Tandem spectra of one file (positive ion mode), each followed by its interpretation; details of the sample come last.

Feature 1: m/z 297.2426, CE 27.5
large | 67.0551 [C5H7+] 71.0864 [C5H11+] 81.0706 [C6H9+] 95.0861 [C7H11+] 99.0810 [C6H11O+] 147.1170 [C11H15+] 279.2321 [C18H31O2+ (H2O lost)]
medium | 55.0551 [C4H7+] 69.0707 [C5H9+] 79.0550 [C6H7+] 83.0863 [C6H11+] 91.0549 [C7H7+] 93.0705 [C7H9+] 105.0703 [C8H9+] 109.1017 [C8H13+] 121.1016 [C9H13+] 163.1118 [C11H15O+] 163.1483 [C12H19+] 165.1277 [C11H17O+] 243.2109 [C18H27+ (3 H2O lost)] 261.2214 [C18H29O+ (2 H2O lost)] 297.2410 [C18H33O3+ (precursor)]
small | 107.0860 [C8H11+] 119.0861 [C9H11+] 131.0861 [C10H11+] 135.1170 [C10H15+] 153.1275 [C10H17O+] 181.1587 [C12H21O+]
Assignment: Tentatively the lipid FA 18:2;O (C18H32O3, [M+H]+). Confidence 0.59.

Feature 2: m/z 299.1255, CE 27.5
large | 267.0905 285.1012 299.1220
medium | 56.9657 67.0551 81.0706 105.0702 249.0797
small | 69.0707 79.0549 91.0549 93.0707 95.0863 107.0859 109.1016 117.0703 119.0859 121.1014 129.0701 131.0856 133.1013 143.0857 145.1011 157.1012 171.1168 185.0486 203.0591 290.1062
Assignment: Fragments with one fitting formula: 143.0857 C11H11+, 133.1013 C10H13+, 131.0856 C10H11+, 129.0701 C10H9+, 121.1014 C9H13+, 119.0859 C9H11+, 117.0703 C9H9+, 109.1016 C8H13+, 107.0859 C8H11+, 105.0702 C8H9+, 95.0863 C7H11+, 93.0707 C7H9+, 91.0549 C7H7+, 81.0706 C6H9+, 79.0549 C6H7+. Formula: undetermined. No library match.

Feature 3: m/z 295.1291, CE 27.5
large | 84.0451 [C4H6NO+] 120.0811 [C8H10N+ phenylalanine immonium] 150.0776 166.0865 [C9H12NO2+ (piece *NC(Cc1ccccc1)C(=O)O)]
small | 85.0291 [C4H5O2+] 103.0546 [C8H7+] 130.0502 [C5H8NO3+ (piece *C(=O)CCC(N)C(=O)O)] 136.0760 [C8H10NO+] 186.0913 [C12H12NO+] 232.0976 [C13H14NO3+ (CH5NO2 lost)] 278.1028 [C14H16NO5+ (NH3 lost)] 295.1277 [C14H19N2O5+ (precursor)]
Assignment: Likely Glutamylphenylalanine, NC(CCC(=O)NC(Cc1ccccc1)C(=O)O)C(=O)O (C14H18N2O5, [M+H]+). Confidence 0.76.
Chance of each structure for C14H18N2O5 [M+H]+: Glutamylphenylalanine, NC(CCC(=O)NC(Cc1ccccc1)C(=O)O)C(=O)O: 76% | other: 24%

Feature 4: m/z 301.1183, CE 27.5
large | 255.1128 [C15H15N2O2+ (CH2O2 lost)] 283.1077
medium | 227.1179 [C14H15N2O+ (C2H2O3 lost)] 240.0891 241.0973 [C14H13N2O2+ (C2H4O2 lost)] 301.1181 [C16H17N2O4+ (precursor)]
small | 198.0771 [C9H12NO4+] 199.1236 [C13H15N2+] 210.0915 [C14H12NO+ (C2H5NO3 lost)] 211.0860 212.0923 [C10H14NO4+ (C6H3N lost)] 213.1020 [C13H13N2O+ (C3H4O3 lost)] 226.0727
Assignment: C16H17N2O4+; most likely C16H16N2O4 as [M+H]+. No structure assigned. Confidence 0.90.

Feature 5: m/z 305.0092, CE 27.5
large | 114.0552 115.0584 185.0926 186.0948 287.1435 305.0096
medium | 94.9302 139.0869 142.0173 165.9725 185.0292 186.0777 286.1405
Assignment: Fragments with one fitting formula: 114.0552 C5H8NO2+. Formula: undetermined. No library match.

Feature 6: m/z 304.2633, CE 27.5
large | 304.2635 [C20H34NO+ (precursor)]
medium | 67.0551 [C5H7+] 81.0706 [C6H9+] 98.0606 [C5H8NO+]
small | 55.0551 [C4H7+] 57.0708 [C4H9+] 65.0395 [C5H5+] 69.0707 [C5H9+] 70.0659 [C4H8N+] 79.0550 [C6H7+] 83.0863 [C6H11+] 85.0529 86.0607 [C4H8NO+] 88.0763 [C4H10NO+] 91.0548 [C7H7+] 93.0705 [C7H9+] 95.0861 [C7H11+] 105.0704 [C8H9+] 107.0856 [C8H11+] 109.1016 [C8H13+] 112.0761 [C6H10NO+] 119.0856 [C9H11+] 121.1014 [C9H13+] 126.0914 [C7H12NO+] 140.1071 [C8H14NO+] 154.1226 [C9H16NO+] 208.1698 [C13H22NO+ (C7H12 lost)] 222.1852 [C14H24NO+ (C6H10 lost)]
Assignment: Tentative composition C20H34NO+. Confidence 0.59.
Chance of each structure for C20H33NO [M+H]+: CCC=CCC=CCC=CCCCCCCCC1=NCCO1 (in silico): 12% | other: 88%

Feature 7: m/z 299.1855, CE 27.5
large | 55.0551 [C4H7+] 67.0551 [C5H7+] 79.0550 [C6H7+] 81.0706 [C6H9+] 91.0549 [C7H7+] 93.0705 [C7H9+] 95.0862 [C7H11+] 105.0703 [C8H9+] 119.0859 [C9H11+] 147.1169 [C11H15+] 171.1170 [C13H15+] 207.1381 [C13H19O2+ (C3H8O3 lost)] 281.1742
medium | 69.0707 [C5H9+] 83.0498 [C5H7O+] 95.0498 [C6H7O+] 97.0653 [C6H9O+] 107.0860 [C8H11+] 109.0653 [C7H9O+] 117.0702 [C9H9+] 121.1014 [C9H13+] 129.0700 [C10H9+] 131.0858 [C10H11+] 133.1015 [C10H13+] 143.0856 [C11H11+] 145.1013 [C11H13+] 161.1326 [C12H17+] 189.1279 [C13H17O+]
Assignment: Ion formula C16H27O5+; adduct and structure open. Confidence 0.99.

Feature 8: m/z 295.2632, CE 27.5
large | 55.0552 [C4H7+] 67.0551 [C5H7+] 69.0708 [C5H9+] 81.0706 [C6H9+] 83.0863 [C6H11+] 93.0705 [C7H9+] 95.0862 [C7H11+] 97.1019 [C7H13+] 109.1018 [C8H13+] 121.1014 [C9H13+] 133.1015 [C10H13+] 245.2269 [C18H29+ (CH6O2 lost)] 263.2369 [C18H31O+ (CH4O lost)]
medium | 57.0708 [C4H9+] 71.0863 [C5H11+] 79.0548 [C6H7+] 91.0548 [C7H7+] 105.0702 [C8H9+] 107.0858 [C8H11+] 111.1171 [C8H15+] 119.0856 [C9H11+] 123.1171 [C9H15+] 135.1168 [C10H15+] 147.1169 [C11H15+] 149.1323 [C11H17+] 151.1116 [C10H15O+] 161.1326 [C12H17+] 175.1479
Assignment: Tentatively the lipid FA 18:1;O methyl ester (C19H36O3, [M+H-H2O]+). Confidence 0.66.

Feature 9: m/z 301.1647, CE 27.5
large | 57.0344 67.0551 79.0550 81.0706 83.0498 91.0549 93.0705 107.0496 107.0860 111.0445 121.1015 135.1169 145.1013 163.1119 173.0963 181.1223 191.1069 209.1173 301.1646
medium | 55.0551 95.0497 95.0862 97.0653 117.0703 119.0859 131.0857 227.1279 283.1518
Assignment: Mass differences fit C6H12O6 to 121.1015. Fragments with one fitting formula: 163.1119 C11H15O+, 135.1169 C10H15+, 121.1015 C9H13+, 119.0859 C9H11+, 111.0445 C6H7O2+, 107.0860 C8H11+, 107.0496 C7H7O+, 97.0653 C6H9O+, 95.0862 C7H11+, 95.0497 C6H7O+, 93.0705 C7H9+, 91.0549 C7H7+, 83.0498 C5H7O+, 81.0706 C6H9+, 79.0550 C6H7+. Commonly read as 91.0549 (benzyl or tropylium), though other structures fit. Formula: undetermined. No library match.

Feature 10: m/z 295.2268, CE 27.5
large | 67.0550 [C5H7+] 71.0864 [C5H11+] 79.0550 [C6H7+] 81.0706 [C6H9+] 93.0705 [C7H9+] 95.0860 [C7H11+] 99.0810 [C6H11O+] 135.1171 [C10H15+] 179.1432 [C12H19O+] 277.2164 [C18H29O2+ (H2O lost)]
medium | 55.0551 [C4H7+] 69.0708 [C5H9+] 91.0547 [C7H7+] 105.0704 [C8H9+] 107.0860 [C8H11+] 109.1016 [C8H13+] 119.0860 [C9H11+] 121.1015 [C9H13+] 133.1016 [C10H13+] 151.1122 [C10H15O+]
small | 53.0394 [C4H5+] 83.0499 [C5H7O+] 83.0863 [C6H11+] 95.0497 [C6H7O+] 97.0653 [C6H9O+] 149.1326 [C11H17+] 161.1328 [C12H17+] 235.1696 [C15H23O2+ (C3H8O lost)]
Assignment: Tentatively the lipid FA 18:3;O (C18H30O3, [M+H]+). Confidence 0.54.

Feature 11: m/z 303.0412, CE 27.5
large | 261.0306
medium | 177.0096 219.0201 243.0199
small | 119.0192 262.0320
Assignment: Mass differences fit C2H2O to 261.0306, C2H4O2 to 243.0199. Ranked ion formulas (unconfirmed): C11H13Cl2N4O2+, score 0.29. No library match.

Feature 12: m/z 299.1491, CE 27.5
large | 55.0551 [C4H7+] 81.0706 [C6H9+] 99.0082 [C4H3O3+] 133.1013 [C10H13+] 161.0965 [C11H13O+] 225.1126 [C12H17O4+ (C3H6O2 lost)] 299.1490 [C15H23O6+ (precursor)]
medium | 57.0345 [C3H5O+] 67.0551 [C5H7+] 79.0550 [C6H7+] 83.0864 [C6H11+] 91.0548 [C7H7+] 93.0705 [C7H9+] 105.0704 [C8H9+] 107.0860 [C8H11+] 109.0290 [C6H5O2+] 109.1015 [C8H13+] 119.0857 [C9H11+] 143.0854 [C11H11+] 151.1120 [C10H15O+] 179.1069 [C11H15O2+] 189.0914 [C12H13O2+] 197.1176 [C11H17O3+]
small | 53.0030 [C3HO+] 95.0860 [C7H11+] 97.0289 [C5H5O2+] 121.0649 [C8H9O+] 207.1019 [C12H15O3+ (C3H8O3 lost)]
Assignment: C15H23O6+; most likely C15H22O6 as [M+H]+. No structure assigned. Confidence 0.80.

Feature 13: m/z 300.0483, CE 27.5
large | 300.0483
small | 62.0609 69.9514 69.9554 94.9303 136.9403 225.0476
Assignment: Likely inorganic or metal-containing ion. Confidence 0.65.

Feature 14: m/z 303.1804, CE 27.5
large | 81.0342 [C5H5O+] 193.1226 [C12H17O2+] 211.1330 [C12H19O3+ (C3H8O3 lost)] 243.1132 285.1235
medium | 55.0552 [C4H7+] 67.0551 [C5H7+] 79.0549 [C6H7+] 81.0706 [C6H9+] 83.0498 [C5H7O+] 83.0862 [C6H11+] 85.0290 [C4H5O2+] 91.0549 [C7H7+] 93.0705 [C7H9+] 95.0498 [C6H7O+] 95.0862 [C7H11+] 105.0704 [C8H9+] 107.0860 [C8H11+] 119.0860 [C9H11+] 129.0701 [C10H9+] 133.1012 [C10H13+] 147.1168 [C11H15+] 157.1011 [C12H13+] 175.1119 [C12H15O+] 198.0916 215.1182 257.1289 285.1703 [C15H25O5+ (H2O lost)]
Assignment: Ion formula C15H27O6+; adduct and structure open. Confidence 0.99.

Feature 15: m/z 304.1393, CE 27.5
large | 69.0707 [C5H9+] 85.0291 [C4H5O2+] 97.0290 [C5H5O2+] 142.0864 [C7H12NO2+] 184.0970 [C9H14NO3+]
medium | 69.0344 [C4H5O+] 71.0864 [C5H11+] 109.0289 [C6H5O2+] 114.0917 [C6H12NO+] 127.0394 [C6H7O3+] 208.0971 [C11H14NO3+ (C2H8O4 lost)]
small | 60.0453 [C2H6NO+] 61.0292 [C2H5O2+] 81.0343 [C5H5O+] 86.0243 [C3H4NO2+] 97.0652 [C6H9O+] 103.0396 [C4H7O3+] 137.0601 [C8H9O2+] 145.0497 [C6H9O4+] 185.0925 250.1081 [C13H16NO4+ (3 H2O lost)] 286.0918 304.1384 [C13H22NO7+ (precursor)]
Assignment: C13H22NO7+; most likely C13H21NO7 as [M+H]+. No structure assigned. Confidence 0.81.

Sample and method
Study organism: Canna indica
MS platform: Q Exactive
Study: Reference metabolome of Canna indica, several tissues, redundant spectra removed
